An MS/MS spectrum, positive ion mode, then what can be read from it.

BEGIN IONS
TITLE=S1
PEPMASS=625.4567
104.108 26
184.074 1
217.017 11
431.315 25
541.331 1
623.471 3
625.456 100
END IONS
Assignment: Tentative formulas, best first: C38H61N2O5+, score 0.09. By mass alone: 104.108 C5H14NO+. RT = 2.0 min

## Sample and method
Organism listed for the study: Homo sapiens/Rattus norvegicus
Method: QTOF positive mode
Title: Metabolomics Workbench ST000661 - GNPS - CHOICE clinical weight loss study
Keywords: Metabolomics Workbench, ST000661, MS analysis
